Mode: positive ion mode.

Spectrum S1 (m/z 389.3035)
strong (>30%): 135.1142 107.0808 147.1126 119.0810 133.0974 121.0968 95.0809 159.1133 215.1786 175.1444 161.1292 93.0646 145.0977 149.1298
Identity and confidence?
Composition C25H41O3+; not identified further. A better scan would help confirm this. Much of the strong signal is not assigned to this ion. RT 7.2 min.

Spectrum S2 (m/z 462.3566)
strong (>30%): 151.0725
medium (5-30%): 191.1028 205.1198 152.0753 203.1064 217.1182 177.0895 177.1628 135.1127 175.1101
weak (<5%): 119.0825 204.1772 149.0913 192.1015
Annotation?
Composition C28H48NO4+; not identified further. A better scan would help confirm this. Much of the strong signal is not assigned to this ion. RT 7.4 min.

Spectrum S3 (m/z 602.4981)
strong (>30%): 279.2282 [C18H31O2+]
medium (5-30%): 297.2400 [C18H33O3+] 261.2179 [C18H29O+] 123.1120 253.2138 [C16H29O2+] 337.1029 243.2097 [C18H27+] 235.2000 280.2346 161.1304 [C12H17+] 109.0959 149.1279 137.1265 135.1129
Which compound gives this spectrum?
Tentative composition C34H68NO7+. RT 7.7 min.

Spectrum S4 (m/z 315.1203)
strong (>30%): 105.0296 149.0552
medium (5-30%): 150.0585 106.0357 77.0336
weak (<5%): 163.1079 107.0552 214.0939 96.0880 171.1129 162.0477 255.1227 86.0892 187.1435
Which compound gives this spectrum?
Tentative composition C18H19O5+. A better scan would help confirm this. Much of the strong signal is not assigned to this ion. RT 9.0 min.

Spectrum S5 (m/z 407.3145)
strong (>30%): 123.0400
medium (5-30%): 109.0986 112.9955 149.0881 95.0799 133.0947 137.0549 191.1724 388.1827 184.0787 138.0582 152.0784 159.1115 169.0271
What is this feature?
Tentative composition C25H43O4+. Much of the strong signal is not assigned to this ion. RT 8.1 min.

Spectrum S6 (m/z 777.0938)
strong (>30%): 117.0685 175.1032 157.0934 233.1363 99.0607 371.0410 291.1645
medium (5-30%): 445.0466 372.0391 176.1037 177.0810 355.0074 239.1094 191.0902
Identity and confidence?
By mass alone: 117.0685 C9H9+. RT 10.5 min.

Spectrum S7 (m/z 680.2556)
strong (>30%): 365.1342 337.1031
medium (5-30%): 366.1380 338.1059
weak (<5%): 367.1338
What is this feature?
Candidate ion formulas, none certain: C32H42NO15+ (score 0.19, explains 100%). RT 7.6 min.

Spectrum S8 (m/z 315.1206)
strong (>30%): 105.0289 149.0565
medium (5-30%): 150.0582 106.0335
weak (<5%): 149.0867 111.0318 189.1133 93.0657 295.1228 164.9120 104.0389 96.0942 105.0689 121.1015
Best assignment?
Composition C18H19O5+; not identified further. A better scan would help confirm this. Much of the strong signal is not assigned to this ion. RT 7.9 min.

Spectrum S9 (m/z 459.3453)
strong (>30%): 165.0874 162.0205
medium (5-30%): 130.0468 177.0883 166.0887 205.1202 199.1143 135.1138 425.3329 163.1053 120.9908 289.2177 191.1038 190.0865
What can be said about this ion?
Composition C29H47O4+; not identified further. Much of the strong signal is not assigned to this ion. RT 8.4 min.

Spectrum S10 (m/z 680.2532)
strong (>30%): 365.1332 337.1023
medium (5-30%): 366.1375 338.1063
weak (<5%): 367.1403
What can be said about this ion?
Candidate ion formulas, none certain: C32H42NO15+ (score 0.44, explains 94%). RT 9.1 min.

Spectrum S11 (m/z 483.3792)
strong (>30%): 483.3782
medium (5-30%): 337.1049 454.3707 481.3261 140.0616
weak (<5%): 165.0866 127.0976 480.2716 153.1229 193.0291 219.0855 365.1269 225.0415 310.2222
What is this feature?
Tentative composition C30H52NaO3+. A better scan would help confirm this. RT 8.5 min.

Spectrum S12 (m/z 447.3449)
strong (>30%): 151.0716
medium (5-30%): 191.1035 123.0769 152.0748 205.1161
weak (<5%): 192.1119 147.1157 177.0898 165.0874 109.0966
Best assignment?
Composition C28H47O4+; not identified further. A better scan would help confirm this. Much of the strong signal is not assigned to this ion. RT 8.8 min.

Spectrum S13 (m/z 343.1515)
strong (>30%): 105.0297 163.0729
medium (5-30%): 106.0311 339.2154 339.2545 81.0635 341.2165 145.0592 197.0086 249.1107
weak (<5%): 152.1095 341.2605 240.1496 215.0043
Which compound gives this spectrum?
Composition C20H23O5+; not identified further. Much of the strong signal is not assigned to this ion. RT 7.5 min.

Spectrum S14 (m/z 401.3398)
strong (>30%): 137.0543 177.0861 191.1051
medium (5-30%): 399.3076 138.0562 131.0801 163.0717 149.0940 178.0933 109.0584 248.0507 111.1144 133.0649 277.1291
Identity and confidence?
Tentative composition C27H45O2+. This spectrum alone may not be enough to confirm it. Much of the strong signal is not assigned to this ion. RT 8.8 min.

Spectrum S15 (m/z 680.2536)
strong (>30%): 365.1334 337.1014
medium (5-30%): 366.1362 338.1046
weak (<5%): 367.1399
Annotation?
Candidate ion formulas, none certain: C32H42NO15+ (score 0.37, explains 96%). RT 8.6 min.

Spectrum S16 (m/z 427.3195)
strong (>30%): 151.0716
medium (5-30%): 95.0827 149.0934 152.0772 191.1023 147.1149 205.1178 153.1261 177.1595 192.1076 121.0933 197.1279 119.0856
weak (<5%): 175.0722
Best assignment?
Tentative composition C28H43O3+. Much of the strong signal is not assigned to this ion. RT 7.4 min.

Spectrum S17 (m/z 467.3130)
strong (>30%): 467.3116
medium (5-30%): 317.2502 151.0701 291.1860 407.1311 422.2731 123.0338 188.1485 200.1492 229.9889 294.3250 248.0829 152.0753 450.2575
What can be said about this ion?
Tentative composition C28H44NaO4+. This ion alone may not settle the call. RT 7.4 min.

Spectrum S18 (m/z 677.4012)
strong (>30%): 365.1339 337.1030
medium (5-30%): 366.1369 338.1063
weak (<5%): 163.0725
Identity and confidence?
Candidate ion formulas, none certain: C41H57O8+ (score 0.17, explains 95%). RT 8.7 min.

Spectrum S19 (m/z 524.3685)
strong (>30%): 184.0710 [C5H15NO4P+]
medium (5-30%): 104.1036 524.3694 [precursor] 86.0920 124.9980 [C2H6O4P+] 341.2993 [C21H41O3+ (loss of C5H14NO4P)] 258.1058 [C8H21NO6P+]
weak (<5%): 506.3583 151.0709 353.3102 185.0889 337.1041
What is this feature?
Composition C26H55NO7P+; not identified further. Class: Glycerophospholipids. A better scan would help confirm this. RT 7.4 min.

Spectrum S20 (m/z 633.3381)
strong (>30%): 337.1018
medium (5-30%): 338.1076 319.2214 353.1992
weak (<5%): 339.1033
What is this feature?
Tentative composition C36H50NaO8+. RT 7.4 min.

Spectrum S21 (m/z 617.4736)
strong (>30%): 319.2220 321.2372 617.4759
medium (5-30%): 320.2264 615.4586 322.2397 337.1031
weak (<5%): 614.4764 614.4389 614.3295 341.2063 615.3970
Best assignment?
C36H66NaO6+; most likely C36H66O6 as [M+Na]+. No structure assigned. RT 9.1 min.

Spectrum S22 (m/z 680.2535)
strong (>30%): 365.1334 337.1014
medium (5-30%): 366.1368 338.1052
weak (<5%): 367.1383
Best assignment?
Candidate ion formulas, none certain: C32H42NO15+ (score 0.32, explains 100%). RT 9.7 min.

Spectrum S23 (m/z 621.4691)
strong (>30%): 621.4672 [precursor] 337.2330
medium (5-30%): 307.2187 337.2673 [C19H38NaO3+] 338.2390
weak (<5%): 308.2255 337.1015 321.2243 [C16H33O6+] 133.0860 117.0823 157.1159 233.1005 [C10H17O6+] 359.2489 358.2466
Annotation?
Tentative composition C35H66NaO7+. RT 8.5 min.

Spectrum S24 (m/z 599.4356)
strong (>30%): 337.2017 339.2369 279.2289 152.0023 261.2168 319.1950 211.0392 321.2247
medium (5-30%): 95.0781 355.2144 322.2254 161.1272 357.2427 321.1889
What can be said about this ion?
Not annotated. RT 8.5 min.

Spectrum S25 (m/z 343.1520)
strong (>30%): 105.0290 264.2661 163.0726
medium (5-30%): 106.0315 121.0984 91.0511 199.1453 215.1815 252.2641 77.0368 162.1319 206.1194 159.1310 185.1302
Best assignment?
Composition C20H23O5+; not identified further. Much of the strong signal is not assigned to this ion. RT 7.3 min.

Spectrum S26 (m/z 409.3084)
strong (>30%): 151.0729 [C9H11O2+]
medium (5-30%): 191.1038 [C12H15O2+] 95.0800 203.1023 165.0867 203.1775 [C15H23+] 205.1171 152.0726 121.0949 112.9972 175.1106 [C12H15O+] 202.0974 [C13H14O2+•] 107.0812 409.3087 [precursor]
Annotation?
Tentative composition C28H41O2+. RT 8.3 min.

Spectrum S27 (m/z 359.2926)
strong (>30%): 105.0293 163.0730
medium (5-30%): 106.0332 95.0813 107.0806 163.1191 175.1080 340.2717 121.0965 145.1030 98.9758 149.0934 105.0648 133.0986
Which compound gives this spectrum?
Tentative composition C24H39O2+. Much of the strong signal is not assigned to this ion. RT 7.5 min.

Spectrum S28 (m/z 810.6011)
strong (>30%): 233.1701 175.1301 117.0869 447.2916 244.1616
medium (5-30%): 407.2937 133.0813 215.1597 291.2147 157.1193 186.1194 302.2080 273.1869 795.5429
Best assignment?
Tentative composition C46H85NO8P+. A better scan would help confirm this. RT 9.8 min.

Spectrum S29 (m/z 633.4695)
strong (>30%): 337.2322 633.4675 [precursor]
medium (5-30%): 338.2361 337.1069 319.2183 355.2279 321.1278 320.2245
weak (<5%): 323.1860 214.0427 338.0989 365.1307 321.1996 [C17H30NaO4+] 357.2329
Which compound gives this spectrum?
Tentative composition C36H66NaO7+. A better scan would help confirm this. RT 8.1 min.

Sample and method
Organism or sample type: Mus musculus
Mass spectrometer: maXis
Preparation in this study: Feces extracted overnight in 70:30 methanol-water, homogenized; C18 HPLC or UPLC with water-acetonitrile 0.1% formic acid gradient; Bruker maXis qTOF, positive-ion data-dependent MS/MS.
Material: feces
Strain: C57BL/6NHsd
Dataset: Letrozole Treated Mice Fecal Metabolome
MassIVE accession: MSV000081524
